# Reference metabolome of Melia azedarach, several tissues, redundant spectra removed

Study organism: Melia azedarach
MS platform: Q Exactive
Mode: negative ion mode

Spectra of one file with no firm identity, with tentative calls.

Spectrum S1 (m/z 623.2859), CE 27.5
30-100%: 59.014 [C2H3O2-]; 121.030 [C7H5O2-]; 539.265 [C31H39O8- loss of C4H4O2]; 581.275
5-30%: 99.045 [C5H7O2-]; 413.233 [C25H33O5-]; 519.275 [C32H39O6- loss of C3H4O4]; 563.265 [C33H39O8- loss of C2H4O2]; 582.279; 623.282 [C35H43O10- precursor]
0-5%: 61.988; 145.066; 227.108 [C15H15O2-]; 439.214; 459.238; 495.277; 521.254; 540.269
What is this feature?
Ion formula probably C35H43O10-.

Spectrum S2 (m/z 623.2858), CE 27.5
30-100%: 59.014 [C2H3O2-]; 121.030 [C7H5O2-]; 623.285 [C35H43O10- precursor]
5-30%: 61.988; 99.045 [C5H7O2-]; 519.275 [C32H39O6- loss of C3H4O4]
0-5%: 85.030; 122.033; 520.277; 537.288; 539.265
Which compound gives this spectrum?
C35H43O10-; most likely C35H44O10 as [M-H]-. No structure assigned.

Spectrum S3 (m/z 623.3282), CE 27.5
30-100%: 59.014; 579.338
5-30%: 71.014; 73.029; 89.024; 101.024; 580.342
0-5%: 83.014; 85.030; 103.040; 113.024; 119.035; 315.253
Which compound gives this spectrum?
Low-mass fragments fit 101.024 C4H5O3-, 89.024 C3H5O3-, 73.029 C3H5O2-, 71.014 C3H3O2-, 59.014 C2H3O2-.

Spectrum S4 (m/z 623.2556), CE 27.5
30-100%: 139.077 [C8H11O2-]; 271.118 [C13H19O6-]
5-30%: 57.034 [C3H5O-]; 59.014 [C2H3O2-]; 85.029 [C4H5O2-]; 99.045 [C5H7O2-]; 124.053; 151.076 [C9H11O2-]; 179.108 [C11H15O2-]; 191.108 [C12H15O2-]; 209.118 [C12H17O3-]; 227.129 [C12H19O4-]; 351.129
0-5%: 101.024; 109.066 [C7H9O-]; 123.082 [C8H11O-]; 125.024; 136.053; 153.092 [C9H13O2-]; 161.097; 197.118; 272.122
What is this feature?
Ion formula probably C27H43O16-.

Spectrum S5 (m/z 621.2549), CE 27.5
30-100%: 59.014 [C2H3O2-]
5-30%: 121.030 [C7H5O2-]; 342.147; 357.170
0-5%: 68.996; 112.986; 577.314
What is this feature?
Ion formula probably C31H41O13-.

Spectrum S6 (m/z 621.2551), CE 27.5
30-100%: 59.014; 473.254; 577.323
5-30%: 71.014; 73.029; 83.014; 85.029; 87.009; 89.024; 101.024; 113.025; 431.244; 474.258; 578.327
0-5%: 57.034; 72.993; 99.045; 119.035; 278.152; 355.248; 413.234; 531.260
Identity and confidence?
Ion formula probably C31H41O13-.

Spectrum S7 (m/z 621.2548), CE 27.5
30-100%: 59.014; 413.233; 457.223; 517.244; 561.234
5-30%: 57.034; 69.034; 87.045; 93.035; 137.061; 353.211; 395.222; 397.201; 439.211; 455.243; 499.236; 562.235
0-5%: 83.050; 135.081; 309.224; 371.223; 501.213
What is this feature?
Composition C31H41O13-; not identified further.

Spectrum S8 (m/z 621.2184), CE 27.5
30-100%: 166.027 [C8H6O4-•]; 181.051 [C9H9O4-]; 417.155
5-30%: 59.014 [C2H3O2-]; 137.024 [C7H5O3-]; 151.004; 387.108; 402.132; 418.158
0-5%: 71.014; 73.029; 96.960; 123.009; 152.048; 167.034; 177.019; 211.076; 289.113; 457.223 [C26H33O7- loss of C4H4O7]; 561.226; 577.325
Best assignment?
C30H37O14-; most likely C30H38O14 as [M-H]-. No structure assigned. Likely class: Lignan glycosides.
Ranked candidates for C30H38O14 [M-H]-: COc1cc(C2OCC3C(c4cc(OC)c(OC5OC(COC(C)=O)C(O)C(O)C5O)c(OC)c4)OCC23)cc(OC)c1O, p=0.26; something else, p=0.74

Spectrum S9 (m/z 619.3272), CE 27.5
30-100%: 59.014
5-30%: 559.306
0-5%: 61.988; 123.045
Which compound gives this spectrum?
Precursor loses C2H4O2 to 559.306. Low-mass fragments fit 59.014 C2H3O2-.

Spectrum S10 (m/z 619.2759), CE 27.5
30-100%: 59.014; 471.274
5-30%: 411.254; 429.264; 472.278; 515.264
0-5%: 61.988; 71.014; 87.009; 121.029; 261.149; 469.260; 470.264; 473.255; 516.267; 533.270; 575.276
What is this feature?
Composition C32H43O12-; not identified further.

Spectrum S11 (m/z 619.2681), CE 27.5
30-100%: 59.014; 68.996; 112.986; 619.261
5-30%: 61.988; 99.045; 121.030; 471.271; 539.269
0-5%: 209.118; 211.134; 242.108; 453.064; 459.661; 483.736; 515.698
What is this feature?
Low-mass fragments fit 99.045 C5H7O2-, 59.014 C2H3O2-.

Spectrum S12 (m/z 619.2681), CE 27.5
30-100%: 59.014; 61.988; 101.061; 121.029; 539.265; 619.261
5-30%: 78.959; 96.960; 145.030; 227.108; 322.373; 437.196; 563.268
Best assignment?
Low-mass fragments fit 121.029 C7H5O2-, 101.061 C5H9O2-, 59.014 C2H3O2-.

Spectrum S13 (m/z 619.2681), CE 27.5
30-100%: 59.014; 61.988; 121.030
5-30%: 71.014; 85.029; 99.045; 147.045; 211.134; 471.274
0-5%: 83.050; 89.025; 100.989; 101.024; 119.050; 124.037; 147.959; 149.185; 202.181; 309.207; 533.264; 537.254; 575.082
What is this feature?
Low-mass fragments fit 99.045 C5H7O2-, 85.029 C4H5O2-, 71.014 C3H3O2-, 59.014 C2H3O2-.

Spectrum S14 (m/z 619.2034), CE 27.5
30-100%: 59.014 [C2H3O2-]; 71.014 [C3H3O2-]; 85.030 [C4H5O2-]; 103.040 [C4H7O3-]; 265.093 [C10H17O8-]; 353.103; 575.307; 589.193 [C29H33O13- loss of CH2O]; 601.192; 619.203 [C30H35O14- precursor]
5-30%: 57.035 [C3H5O-]; 73.029 [C3H5O2-]; 89.024 [C3H5O3-]; 96.960; 101.024 [C4H5O3-]; 113.024 [C5H5O3-]; 279.066; 323.092; 338.080 [C19H14O6-•]; 395.113; 483.150; 602.198
Best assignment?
Likely COc1cc(C2Oc3c(OC)cc(C=CC(=O)OCC4OC(OC(C)(C)C(=O)O)C(O)C(O)C4O)cc3C2CO)ccc1O or a close isomer (C30H36O14, [M-H]-).
Ranked candidates for C30H36O14 [M-H]-: COc1cc(C2Oc3c(OC)cc(C=CC(=O)OCC4OC(OC(C)(C)C(=O)O)C(O)C(O)C4O)cc3C2CO)ccc1O, p=0.12; something else, p=0.88

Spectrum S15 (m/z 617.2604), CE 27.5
30-100%: 59.014 [C2H3O2-]; 85.030 [C4H5O2-]; 555.260
5-30%: 71.014 [C3H3O2-]; 103.040 [C4H7O3-]; 265.092; 495.238; 513.249; 531.260 [C29H39O9- loss of C3H2O3]; 557.224; 573.273 [C31H41O10- loss of CO2]; 581.223; 599.233
0-5%: 61.988; 73.030 [C3H5O2-]; 89.025; 101.025 [C4H5O3-]; 171.103 [C9H15O3-]; 209.118 [C12H17O3-]; 459.237; 469.249; 537.236
Best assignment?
C32H41O12-; most likely C32H42O12 as [M-H]-. No structure assigned.

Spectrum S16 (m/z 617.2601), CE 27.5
30-100%: 59.014 [C2H3O2-]; 85.029 [C4H5O2-]; 555.259
5-30%: 61.988; 71.014 [C3H3O2-]; 101.024 [C4H5O3-]; 103.040 [C4H7O3-]; 171.103 [C9H15O3-]; 209.119 [C12H17O3-]; 265.093; 469.261 [C28H37O6- loss of C4H4O6]; 495.239 [C29H35O7- loss of C3H6O5]; 513.249; 557.239; 573.272 [C31H41O10- loss of CO2]; 581.238; 599.249
0-5%: 73.029 [C3H5O2-]; 89.025 [C3H5O3-]; 113.024; 537.248; 556.260
Annotation?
C32H41O12-; most likely C32H42O12 as [M-H]-. No structure assigned.

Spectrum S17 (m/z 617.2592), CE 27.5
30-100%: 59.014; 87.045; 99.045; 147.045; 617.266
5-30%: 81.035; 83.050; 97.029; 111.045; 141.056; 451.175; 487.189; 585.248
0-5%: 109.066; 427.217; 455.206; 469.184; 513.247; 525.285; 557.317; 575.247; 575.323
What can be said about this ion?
Low-mass fragments fit 141.056 C7H9O3-, 111.045 C6H7O2-, 99.045 C5H7O2-, 97.029 C5H5O2-, 87.045 C4H7O2-, 83.050 C5H7O-, 81.035 C5H5O-, 59.014 C2H3O2-.

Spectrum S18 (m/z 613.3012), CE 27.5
30-100%: 539.265 [C31H39O8- loss of C3H6O2]
5-30%: 99.045 [C5H7O2-]; 540.268
0-5%: 225.092; 413.233; 439.212; 457.223 [C26H33O7- loss of C8H12O3]; 521.254
Which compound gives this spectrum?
Ion formula probably C34H45O10-.

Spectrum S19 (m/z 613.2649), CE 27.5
30-100%: 613.265 [C33H41O11- precursor]
5-30%: 59.014 [C2H3O2-]; 99.045 [C5H7O2-]; 401.233; 445.223; 487.234 [C27H35O8- loss of C6H6O3]
0-5%: 107.050 [C7H7O-]; 121.066 [C8H9O-]; 131.050 [C9H7O-]; 133.066 [C9H9O-]; 135.081; 147.081 [C10H11O-]; 159.082 [C11H11O-]; 161.097 [C11H13O-]; 173.097 [C12H13O-]; 187.112; 402.235; 427.213 [C25H31O6- loss of C8H10O5]; 446.227; 488.235; 531.221; 569.274
What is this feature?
Ion formula probably C33H41O11-.

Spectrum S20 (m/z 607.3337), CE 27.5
30-100%: 59.014 [C2H3O2-]; 503.324 [C26H47O9- loss of C3H4O4]; 547.255
5-30%: 71.014 [C3H3O2-]; 73.029 [C3H5O2-]; 85.030 [C4H5O2-]; 87.009 [C3H3O3-]; 89.024 [C3H5O3-]; 101.024 [C4H5O3-]; 113.025 [C5H5O3-]; 119.035 [C4H7O4-]; 161.046 [C6H9O5-]; 341.270 [C20H37O4-]; 359.282 [C20H39O5-]; 443.244 [C26H35O6- loss of C3H16O7]; 487.233; 521.332; 563.344 [C28H51O11- loss of CO2]; 571.255
0-5%: 61.988; 83.014 [C4H3O2-]; 99.045 [C5H7O2-]
What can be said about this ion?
C29H51O13-; most likely C29H52O13 as [M-H]-. No structure assigned.

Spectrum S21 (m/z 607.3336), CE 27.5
30-100%: 59.014 [C2H3O2-]; 563.343 [C28H51O11- loss of CO2]
5-30%: 71.014 [C3H3O2-]; 101.024 [C4H5O3-]; 564.348
0-5%: 61.988; 73.029; 85.030 [C4H5O2-]; 113.024 [C5H5O3-]
What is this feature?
C29H51O13-; most likely C29H52O13 as [M-H]-. No structure assigned.

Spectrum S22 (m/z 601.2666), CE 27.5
30-100%: 85.029 [C4H5O2-]; 99.045 [C5H7O2-]; 515.268 [C29H39O8- loss of C3H2O3]; 559.265
5-30%: 59.014 [C2H3O2-]; 100.049; 171.045 [C11H7O2-]; 171.103 [C9H15O3-]; 211.134 [C12H19O3-]; 411.219 [C25H31O5- loss of C7H10O6]; 479.246 [C29H35O6- loss of C3H6O5]; 497.257 [C29H37O7- loss of C3H4O4]; 541.273; 583.253
0-5%: 61.988; 83.050; 121.029 [C7H5O2-]; 123.045; 415.238; 516.268; 539.269; 558.281
Identity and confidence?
C32H41O11-; most likely C32H42O11 as [M-H]-. No structure assigned.
